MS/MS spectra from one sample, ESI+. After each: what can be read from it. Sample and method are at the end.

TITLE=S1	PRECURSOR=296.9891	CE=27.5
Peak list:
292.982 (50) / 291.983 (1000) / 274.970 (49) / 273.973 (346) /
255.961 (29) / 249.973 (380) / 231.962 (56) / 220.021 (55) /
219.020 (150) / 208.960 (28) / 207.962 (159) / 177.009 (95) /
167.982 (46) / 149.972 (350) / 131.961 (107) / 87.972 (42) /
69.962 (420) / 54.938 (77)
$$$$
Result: Reads as inorganic or metal-containing ion. Confidence 0.80.

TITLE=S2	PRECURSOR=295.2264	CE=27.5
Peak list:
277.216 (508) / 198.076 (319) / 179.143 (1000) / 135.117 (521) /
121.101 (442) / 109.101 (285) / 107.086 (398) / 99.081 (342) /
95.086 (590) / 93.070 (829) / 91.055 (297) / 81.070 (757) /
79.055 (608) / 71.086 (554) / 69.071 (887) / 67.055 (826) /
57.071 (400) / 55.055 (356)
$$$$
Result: Neutral losses: H2O to 277.216. A weak lead: FA 18:3;O, C18H30O3, [M+H]+. Confidence 0.53.

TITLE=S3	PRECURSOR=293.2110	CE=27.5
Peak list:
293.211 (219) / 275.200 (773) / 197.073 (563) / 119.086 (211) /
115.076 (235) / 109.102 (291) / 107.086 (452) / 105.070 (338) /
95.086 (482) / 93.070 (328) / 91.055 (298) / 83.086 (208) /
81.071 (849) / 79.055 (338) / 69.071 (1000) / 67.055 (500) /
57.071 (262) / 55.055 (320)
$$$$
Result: Neutral losses: H2O to 275.200. Likely formula C18H28O3 ([M+H]+, ion C18H29O3+). Confidence 0.80.

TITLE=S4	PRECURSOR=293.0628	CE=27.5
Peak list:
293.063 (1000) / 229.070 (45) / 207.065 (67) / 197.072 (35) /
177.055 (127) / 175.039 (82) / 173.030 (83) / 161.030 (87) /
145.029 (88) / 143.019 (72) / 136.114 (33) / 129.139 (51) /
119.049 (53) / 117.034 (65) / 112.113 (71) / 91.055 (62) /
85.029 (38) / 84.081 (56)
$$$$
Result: Small ions: 91.055 C7H7+, 85.029 C4H5O2+, 84.081 C5H10N+.

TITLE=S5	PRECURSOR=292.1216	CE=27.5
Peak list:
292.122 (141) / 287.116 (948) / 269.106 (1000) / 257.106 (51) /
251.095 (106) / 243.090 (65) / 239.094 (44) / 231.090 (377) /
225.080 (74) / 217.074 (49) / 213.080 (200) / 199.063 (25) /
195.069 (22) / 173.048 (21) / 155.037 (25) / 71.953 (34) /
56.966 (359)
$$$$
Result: Reads as metal adduct ion. Confidence 0.78.

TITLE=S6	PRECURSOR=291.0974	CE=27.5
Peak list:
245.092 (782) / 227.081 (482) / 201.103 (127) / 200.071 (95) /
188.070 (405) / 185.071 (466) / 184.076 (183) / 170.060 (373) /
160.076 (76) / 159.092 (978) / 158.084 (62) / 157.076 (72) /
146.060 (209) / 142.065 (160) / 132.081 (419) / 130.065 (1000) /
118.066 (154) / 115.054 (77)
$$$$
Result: Neutral losses: CH2O2 to 245.092, CH2O2 + H2O to 227.081. Fragments: 245.092 C13H13N2O3+, 227.081 C13H11N2O2+, 185.071 C11H9N2O+, 159.092 C10H11N2+, 132.081 C9H10N+, 130.065 C9H8N+. [M+H]+ of C14H14N2O5; best candidate, uncertain: Malonyltryptophan, O=C(O)CC(=O)NC(Cc1c[nH]c2ccccc12)C(=O)O. Confidence 0.68.
Ranked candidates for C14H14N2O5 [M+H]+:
Malonyltryptophan, O=C(O)CC(=O)NC(Cc1c[nH]c2ccccc12)C(=O)O, p=68%
other, p=32%

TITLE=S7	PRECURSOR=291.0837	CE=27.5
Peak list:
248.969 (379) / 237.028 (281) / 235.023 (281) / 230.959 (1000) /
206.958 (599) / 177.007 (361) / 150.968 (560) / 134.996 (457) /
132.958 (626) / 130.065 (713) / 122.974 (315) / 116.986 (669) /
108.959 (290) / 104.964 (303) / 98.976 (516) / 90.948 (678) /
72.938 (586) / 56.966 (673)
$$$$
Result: Small ions: 130.065 C9H8N+.

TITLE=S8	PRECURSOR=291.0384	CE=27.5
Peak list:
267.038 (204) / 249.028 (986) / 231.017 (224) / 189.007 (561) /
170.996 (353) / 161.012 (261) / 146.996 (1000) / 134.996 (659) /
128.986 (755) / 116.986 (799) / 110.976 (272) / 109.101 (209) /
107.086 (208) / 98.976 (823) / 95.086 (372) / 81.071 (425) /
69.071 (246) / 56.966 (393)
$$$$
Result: Likely calcium adduct ion: CaC9H15O8+. Confidence 0.79.

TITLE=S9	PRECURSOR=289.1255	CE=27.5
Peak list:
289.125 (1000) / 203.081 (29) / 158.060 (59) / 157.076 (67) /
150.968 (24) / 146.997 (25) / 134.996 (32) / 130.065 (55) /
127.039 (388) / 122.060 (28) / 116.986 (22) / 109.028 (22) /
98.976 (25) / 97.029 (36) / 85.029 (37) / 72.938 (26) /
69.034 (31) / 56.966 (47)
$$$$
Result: Small ions: 130.065 C9H8N+, 122.060 C7H8NO+, 109.028 C6H5O2+, 97.029 C5H5O2+, 85.029 C4H5O2+, 69.034 C4H5O+.

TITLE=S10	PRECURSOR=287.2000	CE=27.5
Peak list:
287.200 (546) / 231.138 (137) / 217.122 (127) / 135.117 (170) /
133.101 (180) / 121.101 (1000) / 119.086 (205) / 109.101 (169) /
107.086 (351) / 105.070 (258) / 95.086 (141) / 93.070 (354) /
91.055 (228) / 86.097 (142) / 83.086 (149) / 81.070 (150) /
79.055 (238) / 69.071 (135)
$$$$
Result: Neutral losses: C4H8 to 231.138. Small ions: 133.101 C10H13+, 121.101 C9H13+, 119.086 C9H11+, 107.086 C8H11+, 105.070 C8H9+, 93.070 C7H9+, 91.055 C7H7+, 79.055 C6H7+.

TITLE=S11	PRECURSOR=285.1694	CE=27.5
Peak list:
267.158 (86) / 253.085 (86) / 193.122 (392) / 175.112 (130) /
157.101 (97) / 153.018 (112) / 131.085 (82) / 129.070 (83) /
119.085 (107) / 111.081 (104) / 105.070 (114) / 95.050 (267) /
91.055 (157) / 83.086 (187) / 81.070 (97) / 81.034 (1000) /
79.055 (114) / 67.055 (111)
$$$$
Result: Likely formula C15H24O5 ([M+H]+, ion C15H25O5+). Confidence 0.70.
Ranked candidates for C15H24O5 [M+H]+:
O=C(CCCCCCCc1ccco1)OCC(O)CO (in silico), p=11%
CCC=CCC1C(=O)CCC1CC(=O)OCC(O)CO, p=10%
other, p=79%

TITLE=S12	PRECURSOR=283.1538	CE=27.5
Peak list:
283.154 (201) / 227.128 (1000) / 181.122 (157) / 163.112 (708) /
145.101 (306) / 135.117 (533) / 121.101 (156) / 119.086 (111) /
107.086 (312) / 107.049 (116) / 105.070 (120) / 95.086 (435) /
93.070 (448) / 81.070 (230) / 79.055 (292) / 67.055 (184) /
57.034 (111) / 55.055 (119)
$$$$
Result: Neutral losses: C6H10O5 to 121.101. Fragments: 227.128 C12H19O4+, 163.112 C11H15O+, 135.117 C10H15+, 93.070 C7H9+. Likely formula C15H22O5 ([M+H]+, ion C15H23O5+). Confidence 0.81.

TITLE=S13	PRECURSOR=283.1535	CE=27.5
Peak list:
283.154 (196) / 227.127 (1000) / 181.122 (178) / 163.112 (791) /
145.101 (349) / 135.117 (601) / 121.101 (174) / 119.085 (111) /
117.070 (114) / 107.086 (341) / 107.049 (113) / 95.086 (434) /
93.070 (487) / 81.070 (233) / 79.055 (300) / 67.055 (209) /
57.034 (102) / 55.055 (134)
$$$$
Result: Neutral losses: C6H10O5 to 121.101. Peaks explained: 227.127 C12H19O4+, 163.112 C11H15O+. Likely formula C15H22O5 ([M+H]+, ion C15H23O5+). Confidence 0.81.

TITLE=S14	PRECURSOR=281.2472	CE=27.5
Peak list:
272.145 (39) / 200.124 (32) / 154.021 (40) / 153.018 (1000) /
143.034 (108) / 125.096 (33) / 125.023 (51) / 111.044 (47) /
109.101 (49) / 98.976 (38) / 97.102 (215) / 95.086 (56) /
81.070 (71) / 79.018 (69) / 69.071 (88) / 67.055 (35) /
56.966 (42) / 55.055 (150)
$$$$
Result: Ion formula probably C18H33O2+. Some main peaks are unassigned, so the spectrum may be mixed.

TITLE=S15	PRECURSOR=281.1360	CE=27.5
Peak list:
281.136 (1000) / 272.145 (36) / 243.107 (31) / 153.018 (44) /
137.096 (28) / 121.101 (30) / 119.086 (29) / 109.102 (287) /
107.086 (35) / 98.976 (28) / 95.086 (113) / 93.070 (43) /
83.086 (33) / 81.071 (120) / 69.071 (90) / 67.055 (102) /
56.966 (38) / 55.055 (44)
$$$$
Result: Small ions: 137.096 C9H13O+, 121.101 C9H13+, 119.086 C9H11+, 109.102 C8H13+, 107.086 C8H11+, 95.086 C7H11+, 93.070 C7H9+.

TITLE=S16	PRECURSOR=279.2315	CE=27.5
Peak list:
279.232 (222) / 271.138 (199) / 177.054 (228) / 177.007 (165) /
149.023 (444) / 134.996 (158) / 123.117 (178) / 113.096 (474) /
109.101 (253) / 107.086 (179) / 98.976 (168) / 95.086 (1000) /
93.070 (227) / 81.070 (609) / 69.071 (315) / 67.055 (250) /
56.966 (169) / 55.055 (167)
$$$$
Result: Peaks explained: 113.096 C7H13O+, 95.086 C7H11+, 81.070 C6H9+, 69.071 C5H9+. A weak lead: FA 18:2;O, C18H32O3, [M+H-H2O]+. Confidence 0.50.

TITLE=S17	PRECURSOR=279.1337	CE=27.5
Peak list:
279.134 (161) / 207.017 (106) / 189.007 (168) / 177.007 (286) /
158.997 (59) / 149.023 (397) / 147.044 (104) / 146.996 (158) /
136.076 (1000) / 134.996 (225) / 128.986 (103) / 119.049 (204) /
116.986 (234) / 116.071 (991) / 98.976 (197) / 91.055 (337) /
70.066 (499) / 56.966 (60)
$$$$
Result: Main product ions: 149.023 C8H5O3+, 136.076 C8H10NO+, 116.071 C5H10NO2+, 70.066 C4H8N+. [M+H]+ of C14H18N2O4; a weak lead is tyrosyl-proline, NC(Cc1ccc(O)cc1)C(=O)N1CCCC1C(=O)O or something close to it. Likely class: Carboxylic acids and derivatives. Confidence 0.65.
Ranked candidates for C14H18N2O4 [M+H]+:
tyrosyl-proline, NC(Cc1ccc(O)cc1)C(=O)N1CCCC1C(=O)O, p=65%
other, p=35%

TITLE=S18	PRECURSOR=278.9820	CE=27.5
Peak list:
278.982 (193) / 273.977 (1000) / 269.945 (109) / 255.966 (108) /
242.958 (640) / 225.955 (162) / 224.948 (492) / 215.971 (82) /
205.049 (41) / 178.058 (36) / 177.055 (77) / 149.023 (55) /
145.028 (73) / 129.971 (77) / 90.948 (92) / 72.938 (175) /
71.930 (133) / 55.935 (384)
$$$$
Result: Reads as inorganic or metal-containing ion. Confidence 0.80.

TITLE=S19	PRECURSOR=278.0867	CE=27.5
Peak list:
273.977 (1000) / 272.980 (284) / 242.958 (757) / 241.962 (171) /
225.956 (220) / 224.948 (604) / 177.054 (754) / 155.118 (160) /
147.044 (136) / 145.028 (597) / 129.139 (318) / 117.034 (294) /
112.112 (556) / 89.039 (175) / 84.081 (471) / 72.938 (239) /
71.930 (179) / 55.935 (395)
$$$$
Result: Small ions: 89.039 C7H5+, 84.081 C5H10N+.

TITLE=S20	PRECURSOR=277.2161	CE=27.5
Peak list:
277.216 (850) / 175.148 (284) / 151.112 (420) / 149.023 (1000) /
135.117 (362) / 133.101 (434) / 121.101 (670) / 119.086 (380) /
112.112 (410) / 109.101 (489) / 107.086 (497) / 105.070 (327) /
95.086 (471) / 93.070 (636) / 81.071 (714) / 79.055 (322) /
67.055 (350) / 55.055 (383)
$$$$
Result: Small ions: 151.112 C10H15O+, 133.101 C10H13+, 121.101 C9H13+, 112.112 C7H14N+, 109.101 C8H13+, 107.086 C8H11+, 95.086 C7H11+, 93.070 C7H9+.

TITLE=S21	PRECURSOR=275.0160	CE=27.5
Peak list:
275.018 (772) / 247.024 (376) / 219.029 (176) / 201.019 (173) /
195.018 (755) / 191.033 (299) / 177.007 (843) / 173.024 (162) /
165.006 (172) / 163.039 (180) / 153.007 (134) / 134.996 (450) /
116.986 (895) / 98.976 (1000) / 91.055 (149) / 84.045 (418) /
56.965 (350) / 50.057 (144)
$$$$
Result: Small ions: 91.055 C7H7+.

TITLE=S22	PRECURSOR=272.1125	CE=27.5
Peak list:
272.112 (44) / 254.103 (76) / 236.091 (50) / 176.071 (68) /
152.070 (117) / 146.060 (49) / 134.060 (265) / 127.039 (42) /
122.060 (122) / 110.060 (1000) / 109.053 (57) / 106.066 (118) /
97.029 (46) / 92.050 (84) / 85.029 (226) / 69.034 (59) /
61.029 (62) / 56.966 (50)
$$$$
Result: Neutral losses: C6H10O5 to 110.060. [M+H]+ of C12H17NO6; a weak lead is 2-(4-hydroxyanilino)-6-(hydroxymethyl)oxane-3,4,5-triol, OCC1OC(Nc2ccc(O)cc2)C(O)C(O)C1O or something close to it. Confidence 0.50.
Ranked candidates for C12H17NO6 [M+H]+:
2-(4-hydroxyanilino)-6-(hydroxymethyl)oxane-3,4,5-triol, OCC1OC(Nc2ccc(O)cc2)C(O)C(O)C1O, p=19%
P-aminophenyl-alpha-galactopyranoside, Nc1ccc(OC2OC(CO)C(O)C(O)C2O)cc1, p=8%
other, p=73%

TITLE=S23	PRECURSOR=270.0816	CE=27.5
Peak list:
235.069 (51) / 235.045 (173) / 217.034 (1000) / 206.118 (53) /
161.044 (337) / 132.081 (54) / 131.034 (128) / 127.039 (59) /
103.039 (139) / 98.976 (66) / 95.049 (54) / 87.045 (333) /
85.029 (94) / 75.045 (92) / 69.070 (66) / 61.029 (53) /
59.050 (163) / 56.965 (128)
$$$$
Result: Neutral losses: H2O + NH3 to 235.045. Likely formula C8H12O9 ([M+NH4]+, ion C8H16NO9+). Confidence 0.89.

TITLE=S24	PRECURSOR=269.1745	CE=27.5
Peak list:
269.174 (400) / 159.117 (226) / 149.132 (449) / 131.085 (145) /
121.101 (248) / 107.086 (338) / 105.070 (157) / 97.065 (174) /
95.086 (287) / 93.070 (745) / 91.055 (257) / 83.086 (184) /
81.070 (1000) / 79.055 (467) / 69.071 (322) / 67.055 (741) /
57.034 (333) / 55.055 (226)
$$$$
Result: Small ions: 149.132 C11H17+, 121.101 C9H13+, 107.086 C8H11+, 97.065 C6H9O+, 95.086 C7H11+, 93.070 C7H9+, 91.055 C7H7+, 83.086 C6H11+.

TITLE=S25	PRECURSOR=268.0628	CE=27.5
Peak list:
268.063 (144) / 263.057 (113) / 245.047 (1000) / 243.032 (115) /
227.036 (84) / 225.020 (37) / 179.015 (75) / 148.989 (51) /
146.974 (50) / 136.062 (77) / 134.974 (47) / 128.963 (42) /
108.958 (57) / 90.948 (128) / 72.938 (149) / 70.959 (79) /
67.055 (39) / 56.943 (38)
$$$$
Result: Likely iron adduct ion: FeC11H18NO3+. Confidence 0.57.
